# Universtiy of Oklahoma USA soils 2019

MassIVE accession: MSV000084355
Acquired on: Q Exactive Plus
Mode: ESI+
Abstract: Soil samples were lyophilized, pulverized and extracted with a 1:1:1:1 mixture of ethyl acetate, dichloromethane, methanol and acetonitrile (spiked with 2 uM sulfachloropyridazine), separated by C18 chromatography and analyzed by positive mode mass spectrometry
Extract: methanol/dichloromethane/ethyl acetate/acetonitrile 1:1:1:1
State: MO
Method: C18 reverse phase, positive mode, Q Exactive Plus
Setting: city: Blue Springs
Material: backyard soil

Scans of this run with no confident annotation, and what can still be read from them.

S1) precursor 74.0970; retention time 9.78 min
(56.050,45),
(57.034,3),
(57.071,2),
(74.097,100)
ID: Best ion formula, uncertain: C4H12N+.

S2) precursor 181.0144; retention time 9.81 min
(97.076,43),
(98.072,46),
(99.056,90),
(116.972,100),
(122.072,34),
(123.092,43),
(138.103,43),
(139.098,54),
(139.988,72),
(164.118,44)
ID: Reads as inorganic or metal-containing ion. This scan alone may not settle the call. Estimated probability 0.78.

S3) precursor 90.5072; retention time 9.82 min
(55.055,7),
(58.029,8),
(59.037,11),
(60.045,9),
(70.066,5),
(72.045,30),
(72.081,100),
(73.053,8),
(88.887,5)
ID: No annotation.

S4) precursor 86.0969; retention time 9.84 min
(55.019,6),
(58.066,65) C3H8N+ (loss of C2H4),
(59.069,5),
(68.050,7),
(69.034,5),
(69.054,11),
(69.058,10),
(69.070,25) C5H9+ (loss of NH3),
(71.061,8),
(86.097,100) C5H12N+ (precursor)
ID: C5H12N+; most likely C5H11N as [M+H]+. No structure assigned. Estimated probability 0.78.

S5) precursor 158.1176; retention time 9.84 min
(56.050,28) C3H6N+ (loss of C5H10O2),
(57.071,13) C4H9+ (loss of C4H7NO2),
(59.061,17),
(69.070,18) C5H9+ (loss of C3H7NO2),
(86.097,59) C5H12N+ (loss of C3H4O2),
(87.056,100),
(102.055,15) C4H8NO2+ (loss of C4H8),
(102.092,30) C5H12NO+ (loss of C3H4O),
(112.112,70) C7H14N+ (loss of CH2O2),
(158.117,18) C8H16NO2+ (precursor)
ID: C8H16NO2+; most likely C8H15NO2 as [M+H]+. No structure assigned. Estimated probability 0.84.
Ranked candidates for C8H15NO2 [M+H]+: 2-(ethenylamino)-4-methylpentanoic acid, C=CNC(CC(C)C)C(=O)O 12% | 2-methyl-4-(2-methylpropyl)-1,3-oxazolidin-5-one, CC(C)CC1NC(C)OC1=O 4% | none of these 84%

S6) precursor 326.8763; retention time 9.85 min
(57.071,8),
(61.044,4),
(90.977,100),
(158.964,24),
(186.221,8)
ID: Probably not a sample metabolite as such: salt cluster ion, C2H6O6Cl2Na4K+. Estimated probability 0.97.

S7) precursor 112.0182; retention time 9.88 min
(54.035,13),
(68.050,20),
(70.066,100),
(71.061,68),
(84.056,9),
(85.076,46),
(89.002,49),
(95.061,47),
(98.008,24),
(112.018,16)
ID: Unassigned.

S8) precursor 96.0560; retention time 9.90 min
(54.035,59) C3H4N+ (loss of CH2N2),
(55.030,33) C2H3N2+ (loss of C2H3N),
(55.038,10),
(55.042,17),
(56.050,8) C3H6N+ (loss of CN2),
(68.050,19),
(69.045,24) C3H5N2+ (loss of HCN),
(81.045,64),
(81.058,10),
(96.056,100) C4H6N3+ (precursor)
ID: Best ion formula, uncertain: C4H6N3+. Estimated probability 0.70.
Ranked candidates for C4H5N3 [M+H]+: 2-aminopyrimidine, Nc1ncccn1 14% | none of these 86%

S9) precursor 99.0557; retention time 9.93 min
(56.050,52) C3H6N+ (loss of HNCO),
(57.045,8) C2H5N2+ (loss of C2H2O),
(58.029,16) C2H4NO+ (loss of C2H3N),
(58.066,26),
(70.066,3),
(71.061,4) C3H7N2+ (loss of CO),
(72.045,23) C3H6NO+ (loss of HCN),
(81.045,10) C4H5N2+ (loss of H2O),
(82.066,70),
(99.056,100) C4H7N2O+ (precursor)
ID: C4H7N2O+; most likely C4H6N2O as [M+H]+. No structure assigned. Estimated probability 0.87.

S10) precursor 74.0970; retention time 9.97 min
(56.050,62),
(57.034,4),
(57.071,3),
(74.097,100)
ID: Best ion formula, uncertain: C4H12N+.

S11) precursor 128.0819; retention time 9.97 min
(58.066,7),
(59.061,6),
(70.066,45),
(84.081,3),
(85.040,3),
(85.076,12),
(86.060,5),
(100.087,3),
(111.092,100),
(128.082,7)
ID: Best ion formula, uncertain: C5H10N3O+. Much of the strong signal is not assigned to this ion.

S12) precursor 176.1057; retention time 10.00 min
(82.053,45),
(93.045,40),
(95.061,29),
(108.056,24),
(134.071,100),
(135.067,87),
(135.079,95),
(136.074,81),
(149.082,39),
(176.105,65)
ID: Small ions: 134.071 C7H8N3+.

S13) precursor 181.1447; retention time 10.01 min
(97.076,38) C5H9N2+ (loss of C4H8N2),
(99.056,71),
(116.972,100),
(122.071,48) C6H8N3+ (loss of C3H9N),
(123.092,48) C7H11N2+ (loss of C2H6N2),
(138.102,37) C7H12N3+ (loss of C2H5N),
(139.098,42) C6H11N4+ (loss of C3H6),
(139.988,75),
(164.118,47) C9H14N3+ (loss of NH3),
(181.144,72) C9H17N4+ (precursor)
ID: Best ion formula, uncertain: C9H17N4+. Estimated probability 0.68.

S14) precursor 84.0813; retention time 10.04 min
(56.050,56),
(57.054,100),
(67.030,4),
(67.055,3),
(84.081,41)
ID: C5H10N+; most likely C5H9N as [M+H]+. No structure assigned.

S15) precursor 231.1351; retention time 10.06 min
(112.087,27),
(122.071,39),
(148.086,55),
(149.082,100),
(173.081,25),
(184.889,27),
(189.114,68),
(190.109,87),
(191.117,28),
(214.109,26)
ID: Losses from the precursor: NH3 to 214.109. Formula candidates: C11H15N6+ (67% of fragment height). If C11H15N6+: main product ions: 214.109 C11H12N5+, 190.109 C9H12N5+, 189.114 C10H13N4+, 149.082 C7H9N4+, 122.071 C6H8N3+, 112.087 C5H10N3+.
